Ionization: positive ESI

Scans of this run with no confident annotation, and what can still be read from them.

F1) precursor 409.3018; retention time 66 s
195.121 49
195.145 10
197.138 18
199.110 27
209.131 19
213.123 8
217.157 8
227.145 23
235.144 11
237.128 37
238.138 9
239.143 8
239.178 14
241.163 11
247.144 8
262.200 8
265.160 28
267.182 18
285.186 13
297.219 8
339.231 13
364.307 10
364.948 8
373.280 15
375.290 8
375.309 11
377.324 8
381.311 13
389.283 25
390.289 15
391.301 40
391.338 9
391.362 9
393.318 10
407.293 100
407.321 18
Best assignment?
Mass differences fit H2S to 375.309, 2 H2O to 373.280.

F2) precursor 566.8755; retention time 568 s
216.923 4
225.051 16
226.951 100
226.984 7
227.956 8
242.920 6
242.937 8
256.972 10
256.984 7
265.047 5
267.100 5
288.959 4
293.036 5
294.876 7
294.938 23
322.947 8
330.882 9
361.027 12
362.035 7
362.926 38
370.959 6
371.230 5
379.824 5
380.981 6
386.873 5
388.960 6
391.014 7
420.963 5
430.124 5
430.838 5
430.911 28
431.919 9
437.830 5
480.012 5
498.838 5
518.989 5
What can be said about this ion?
Likely inorganic or metal-containing ion. This scan alone may not settle the call.

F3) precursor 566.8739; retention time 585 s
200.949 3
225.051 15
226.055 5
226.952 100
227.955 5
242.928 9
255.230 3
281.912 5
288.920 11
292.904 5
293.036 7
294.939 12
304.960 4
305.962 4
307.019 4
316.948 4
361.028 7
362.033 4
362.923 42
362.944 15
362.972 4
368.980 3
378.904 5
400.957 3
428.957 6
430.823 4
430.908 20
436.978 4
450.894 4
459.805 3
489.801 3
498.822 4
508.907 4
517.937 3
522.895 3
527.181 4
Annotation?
Likely inorganic or metal-containing ion.

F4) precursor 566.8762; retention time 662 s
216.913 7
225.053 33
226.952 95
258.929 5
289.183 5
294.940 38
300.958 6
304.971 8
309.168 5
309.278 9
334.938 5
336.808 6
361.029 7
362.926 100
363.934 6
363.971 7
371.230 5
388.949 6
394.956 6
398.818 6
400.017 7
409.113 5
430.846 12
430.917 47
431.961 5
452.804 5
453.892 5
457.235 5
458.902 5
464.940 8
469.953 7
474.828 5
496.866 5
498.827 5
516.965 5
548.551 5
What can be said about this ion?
Likely inorganic or metal-containing ion.

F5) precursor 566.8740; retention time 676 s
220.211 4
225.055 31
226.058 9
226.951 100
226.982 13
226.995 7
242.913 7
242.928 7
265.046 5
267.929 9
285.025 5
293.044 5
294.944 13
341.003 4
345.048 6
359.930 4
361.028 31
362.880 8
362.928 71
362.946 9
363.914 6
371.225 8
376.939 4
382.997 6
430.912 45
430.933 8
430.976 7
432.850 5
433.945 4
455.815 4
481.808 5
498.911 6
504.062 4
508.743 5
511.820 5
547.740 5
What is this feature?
Likely inorganic or metal-containing ion.

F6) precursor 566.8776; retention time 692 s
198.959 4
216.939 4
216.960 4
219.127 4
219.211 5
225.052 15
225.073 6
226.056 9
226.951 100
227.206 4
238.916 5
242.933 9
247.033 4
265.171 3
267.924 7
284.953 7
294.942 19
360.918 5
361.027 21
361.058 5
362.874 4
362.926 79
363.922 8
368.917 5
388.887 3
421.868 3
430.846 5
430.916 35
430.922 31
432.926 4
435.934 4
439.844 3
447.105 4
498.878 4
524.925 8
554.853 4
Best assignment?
Likely inorganic or metal-containing ion.

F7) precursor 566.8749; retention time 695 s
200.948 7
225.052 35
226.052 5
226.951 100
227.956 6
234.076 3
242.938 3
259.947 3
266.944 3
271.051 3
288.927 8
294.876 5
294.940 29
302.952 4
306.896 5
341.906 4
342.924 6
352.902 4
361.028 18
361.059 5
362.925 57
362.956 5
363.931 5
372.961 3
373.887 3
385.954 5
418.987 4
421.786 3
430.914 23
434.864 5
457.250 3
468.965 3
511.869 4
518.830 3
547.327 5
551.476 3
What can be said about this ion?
Likely inorganic or metal-containing ion.

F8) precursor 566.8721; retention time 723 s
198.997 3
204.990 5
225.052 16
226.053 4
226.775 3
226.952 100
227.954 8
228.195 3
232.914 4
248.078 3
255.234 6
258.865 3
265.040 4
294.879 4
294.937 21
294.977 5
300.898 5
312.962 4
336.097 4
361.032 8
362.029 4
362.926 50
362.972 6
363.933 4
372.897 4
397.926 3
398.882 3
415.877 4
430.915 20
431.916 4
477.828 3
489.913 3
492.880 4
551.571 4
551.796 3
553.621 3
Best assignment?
Likely inorganic or metal-containing ion.

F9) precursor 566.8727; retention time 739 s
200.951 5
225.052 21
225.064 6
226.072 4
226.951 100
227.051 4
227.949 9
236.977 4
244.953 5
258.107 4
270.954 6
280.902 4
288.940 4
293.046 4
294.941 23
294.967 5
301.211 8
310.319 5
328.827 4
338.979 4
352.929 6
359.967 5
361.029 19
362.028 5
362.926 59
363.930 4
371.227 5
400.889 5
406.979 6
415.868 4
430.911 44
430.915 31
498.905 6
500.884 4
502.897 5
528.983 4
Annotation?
Likely inorganic or metal-containing ion.

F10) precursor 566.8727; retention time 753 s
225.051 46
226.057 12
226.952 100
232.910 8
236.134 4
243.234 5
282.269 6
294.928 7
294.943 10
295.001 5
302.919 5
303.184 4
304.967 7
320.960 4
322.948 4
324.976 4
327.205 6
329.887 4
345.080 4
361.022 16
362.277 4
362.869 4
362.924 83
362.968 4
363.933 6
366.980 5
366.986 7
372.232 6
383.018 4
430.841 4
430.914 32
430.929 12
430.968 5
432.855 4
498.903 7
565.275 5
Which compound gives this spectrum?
Likely inorganic or metal-containing ion.

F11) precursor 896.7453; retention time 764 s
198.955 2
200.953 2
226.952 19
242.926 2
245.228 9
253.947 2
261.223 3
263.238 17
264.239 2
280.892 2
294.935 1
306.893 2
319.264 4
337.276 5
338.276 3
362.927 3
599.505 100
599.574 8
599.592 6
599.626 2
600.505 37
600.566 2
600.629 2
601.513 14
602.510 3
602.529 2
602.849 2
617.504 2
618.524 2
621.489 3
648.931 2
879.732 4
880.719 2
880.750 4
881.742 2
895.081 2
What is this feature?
Best ion formula, uncertain: C56H98NO7+. This scan alone may not settle the call.
Annotated peaks: 601.513: C39H69O4+; 600.505: C38H66NO4+; 599.592: C38H79O4+; 599.574: C41H75O2+; 599.505: C39H67O4+; 337.276: C21H37O3+; 319.264: C21H35O2+; 263.238: C18H31O+; 245.228: C18H29+

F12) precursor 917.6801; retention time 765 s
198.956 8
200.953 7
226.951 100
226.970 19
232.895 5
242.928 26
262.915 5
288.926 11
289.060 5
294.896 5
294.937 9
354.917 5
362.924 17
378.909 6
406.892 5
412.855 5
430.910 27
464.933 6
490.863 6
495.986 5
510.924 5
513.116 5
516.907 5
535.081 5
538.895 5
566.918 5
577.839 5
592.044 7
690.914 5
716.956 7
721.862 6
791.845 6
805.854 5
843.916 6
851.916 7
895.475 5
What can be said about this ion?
Best ion formula, uncertain: C56H94KO7+. This ion alone may not settle the call.

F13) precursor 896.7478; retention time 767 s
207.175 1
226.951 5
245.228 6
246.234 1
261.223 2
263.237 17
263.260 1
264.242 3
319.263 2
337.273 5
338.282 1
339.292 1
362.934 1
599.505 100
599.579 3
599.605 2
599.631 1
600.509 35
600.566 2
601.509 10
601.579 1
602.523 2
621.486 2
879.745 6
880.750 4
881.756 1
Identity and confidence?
Best ion formula, uncertain: C56H98NO7+.
Annotated peaks: 601.509: C35H69O7+; 599.505: C39H67O4+; 337.273: C21H37O3+; 263.237: C18H31O+; 245.228: C18H29+

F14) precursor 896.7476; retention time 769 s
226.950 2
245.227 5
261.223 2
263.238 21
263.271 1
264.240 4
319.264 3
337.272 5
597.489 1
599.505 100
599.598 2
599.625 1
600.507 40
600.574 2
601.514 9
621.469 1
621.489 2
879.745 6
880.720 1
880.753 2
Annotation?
Best ion formula, uncertain: C56H98NO7+.
Annotated peaks: 601.514: C39H69O4+; 599.505: C39H67O4+; 337.272: C21H37O3+; 263.238: C18H31O+; 245.227: C18H29+

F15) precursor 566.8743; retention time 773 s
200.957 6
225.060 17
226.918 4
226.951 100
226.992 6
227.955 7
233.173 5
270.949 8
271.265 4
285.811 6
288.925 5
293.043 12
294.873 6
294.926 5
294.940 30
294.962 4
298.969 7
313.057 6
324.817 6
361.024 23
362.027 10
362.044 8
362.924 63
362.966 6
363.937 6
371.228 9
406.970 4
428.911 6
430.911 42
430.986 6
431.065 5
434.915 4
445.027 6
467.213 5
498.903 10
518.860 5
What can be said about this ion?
Likely inorganic or metal-containing ion. This scan alone may not settle the call.

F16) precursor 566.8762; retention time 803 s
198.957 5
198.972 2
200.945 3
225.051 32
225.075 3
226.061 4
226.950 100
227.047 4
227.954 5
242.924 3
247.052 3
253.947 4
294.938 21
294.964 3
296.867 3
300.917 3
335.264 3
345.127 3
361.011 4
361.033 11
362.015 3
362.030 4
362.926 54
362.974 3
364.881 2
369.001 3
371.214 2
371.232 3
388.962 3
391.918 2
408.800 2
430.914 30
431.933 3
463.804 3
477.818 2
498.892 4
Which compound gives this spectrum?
Likely inorganic or metal-containing ion.
